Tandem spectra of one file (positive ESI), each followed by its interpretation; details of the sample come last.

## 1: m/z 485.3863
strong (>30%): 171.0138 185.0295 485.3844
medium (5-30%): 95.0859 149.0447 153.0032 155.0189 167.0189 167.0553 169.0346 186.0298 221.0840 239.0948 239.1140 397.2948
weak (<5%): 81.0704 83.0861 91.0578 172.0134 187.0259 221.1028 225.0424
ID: Small ions: 95.0859 C7H11+, 81.0704 C6H9+. Observed at 373 s.

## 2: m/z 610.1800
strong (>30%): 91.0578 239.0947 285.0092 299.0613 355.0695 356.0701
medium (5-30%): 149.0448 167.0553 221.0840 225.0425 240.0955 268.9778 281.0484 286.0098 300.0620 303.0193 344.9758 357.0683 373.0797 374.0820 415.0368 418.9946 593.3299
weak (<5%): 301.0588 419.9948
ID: Reads as siloxane background ion. Estimated probability 0.95. Observed at 373 s.

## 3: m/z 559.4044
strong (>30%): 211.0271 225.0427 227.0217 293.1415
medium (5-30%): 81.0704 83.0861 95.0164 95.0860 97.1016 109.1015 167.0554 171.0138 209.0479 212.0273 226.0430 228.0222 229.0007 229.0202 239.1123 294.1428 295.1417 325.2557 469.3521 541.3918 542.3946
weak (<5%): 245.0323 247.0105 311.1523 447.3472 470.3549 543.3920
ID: Small ions: 109.1015 C8H13+, 97.1016 C7H13+, 95.0860 C7H11+, 83.0861 C6H11+, 81.0704 C6H9+. Observed at 375 s.

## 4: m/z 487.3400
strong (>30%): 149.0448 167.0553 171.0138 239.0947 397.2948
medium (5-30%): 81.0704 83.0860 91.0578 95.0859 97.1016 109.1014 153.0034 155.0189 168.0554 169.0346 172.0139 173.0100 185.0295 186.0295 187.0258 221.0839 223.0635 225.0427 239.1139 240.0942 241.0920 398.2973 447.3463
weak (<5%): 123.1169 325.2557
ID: Small ions: 168.0554 C10H6N3+, 109.1014 C8H13+, 97.1016 C7H13+, 95.0859 C7H11+, 83.0860 C6H11+, 81.0704 C6H9+. Observed at 377 s.

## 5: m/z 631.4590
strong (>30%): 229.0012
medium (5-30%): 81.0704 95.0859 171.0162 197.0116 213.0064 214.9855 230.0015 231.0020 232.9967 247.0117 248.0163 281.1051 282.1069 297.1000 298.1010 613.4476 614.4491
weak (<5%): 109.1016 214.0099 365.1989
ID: Losses from the precursor: H2O to 613.4476. Small ions: 95.0859 C7H11+, 81.0704 C6H9+. Observed at 377 s.

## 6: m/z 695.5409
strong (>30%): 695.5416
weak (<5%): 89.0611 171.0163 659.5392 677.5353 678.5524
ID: Reads as inorganic or metal-containing ion. Estimated probability 0.65. Observed at 378 s.

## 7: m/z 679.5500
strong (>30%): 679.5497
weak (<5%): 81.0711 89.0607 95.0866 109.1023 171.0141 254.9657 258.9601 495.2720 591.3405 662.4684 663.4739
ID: Small ions: 95.0866 C7H11+, 89.0607 C4H9O2+. Often a marker: 89.0607 (polyethylene glycol unit); isomers are possible. Observed at 378 s.

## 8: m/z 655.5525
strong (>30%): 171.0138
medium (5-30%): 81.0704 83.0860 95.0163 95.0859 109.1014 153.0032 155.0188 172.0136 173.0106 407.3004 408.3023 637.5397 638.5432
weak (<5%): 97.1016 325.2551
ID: Small ions: 109.1014 C8H13+, 95.0859 C7H11+, 83.0860 C6H11+, 81.0704 C6H9+. Observed at 379 s.

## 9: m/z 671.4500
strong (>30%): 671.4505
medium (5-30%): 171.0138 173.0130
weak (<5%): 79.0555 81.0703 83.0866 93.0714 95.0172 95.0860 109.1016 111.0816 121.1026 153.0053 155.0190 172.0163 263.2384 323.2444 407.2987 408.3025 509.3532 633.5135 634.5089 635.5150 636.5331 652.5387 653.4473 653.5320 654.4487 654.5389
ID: Small ions: 109.1016 C8H13+, 95.0860 C7H11+, 81.0703 C6H9+. Observed at 379 s.

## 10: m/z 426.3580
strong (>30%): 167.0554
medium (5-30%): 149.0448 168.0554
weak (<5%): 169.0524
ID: Reads as siloxane background ion. Estimated probability 0.95. Observed at 380 s.

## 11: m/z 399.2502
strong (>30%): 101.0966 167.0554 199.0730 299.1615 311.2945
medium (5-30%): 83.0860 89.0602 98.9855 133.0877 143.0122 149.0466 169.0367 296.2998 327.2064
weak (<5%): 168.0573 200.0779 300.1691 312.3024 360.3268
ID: Likely Tri(butoxyethyl)phosphate, CCCCOCCOP(=O)(OCCOCCCC)OCCOCCCC or a close isomer (C18H39O7P, [M+H]+). Estimated probability 0.79. Observed at 380 s.
Annotated peaks: m/z 83.0860 C6H11+ | m/z 89.0602 C4H9O2+ | m/z 101.0966 C6H13O+ | m/z 199.0730 C6H16O5P+ | m/z 299.1615 C12H28O6P+
Structure candidates for C18H39O7P [M+H]+, most likely first: Tri(butoxyethyl)phosphate, CCCCOCCOP(=O)(OCCOCCCC)OCCOCCCC (24%) | something else (76%)

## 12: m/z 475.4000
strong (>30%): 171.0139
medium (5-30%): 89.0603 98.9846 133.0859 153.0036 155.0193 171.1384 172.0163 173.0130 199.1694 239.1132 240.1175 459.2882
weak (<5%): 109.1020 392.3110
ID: Small ions: 171.1384 C10H19O2+, 89.0603 C4H9O2+. Often a marker: 89.0603 (polyethylene glycol unit); isomers are possible. Observed at 381 s.

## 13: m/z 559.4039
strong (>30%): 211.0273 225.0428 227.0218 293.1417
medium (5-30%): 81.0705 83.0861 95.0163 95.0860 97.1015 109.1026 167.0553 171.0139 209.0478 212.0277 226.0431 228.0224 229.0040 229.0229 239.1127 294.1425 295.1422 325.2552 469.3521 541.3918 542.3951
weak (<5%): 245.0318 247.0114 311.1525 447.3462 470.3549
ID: Small ions: 97.1015 C7H13+, 95.0860 C7H11+, 83.0861 C6H11+, 81.0705 C6H9+. Observed at 381 s.

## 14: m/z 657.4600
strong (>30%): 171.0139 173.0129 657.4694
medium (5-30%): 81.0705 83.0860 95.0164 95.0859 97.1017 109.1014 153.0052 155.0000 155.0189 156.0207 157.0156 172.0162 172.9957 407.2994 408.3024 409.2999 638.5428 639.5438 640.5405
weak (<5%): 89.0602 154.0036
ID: Small ions: 109.1014 C8H13+, 97.1017 C7H13+, 95.0859 C7H11+, 83.0860 C6H11+, 81.0705 C6H9+. Observed at 382 s.

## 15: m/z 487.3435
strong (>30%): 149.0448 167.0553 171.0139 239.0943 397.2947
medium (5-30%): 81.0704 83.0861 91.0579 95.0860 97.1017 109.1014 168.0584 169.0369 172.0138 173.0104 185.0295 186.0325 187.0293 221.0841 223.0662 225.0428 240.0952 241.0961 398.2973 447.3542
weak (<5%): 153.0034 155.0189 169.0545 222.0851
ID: Small ions: 109.1014 C8H13+, 97.1017 C7H13+, 95.0860 C7H11+, 83.0861 C6H11+, 81.0704 C6H9+. Observed at 382 s.

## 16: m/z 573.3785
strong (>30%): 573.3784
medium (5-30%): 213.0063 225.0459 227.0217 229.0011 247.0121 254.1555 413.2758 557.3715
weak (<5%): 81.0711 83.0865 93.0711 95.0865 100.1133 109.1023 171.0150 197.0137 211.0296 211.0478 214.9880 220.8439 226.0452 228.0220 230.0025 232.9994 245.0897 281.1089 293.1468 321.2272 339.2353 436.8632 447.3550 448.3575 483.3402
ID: Small ions: 95.0865 C7H11+, 83.0865 C6H11+. Observed at 383 s.

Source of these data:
Instrument: Q Exactive
Study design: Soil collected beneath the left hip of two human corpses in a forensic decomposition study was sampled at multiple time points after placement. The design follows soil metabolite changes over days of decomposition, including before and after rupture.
Run type: blank
Project: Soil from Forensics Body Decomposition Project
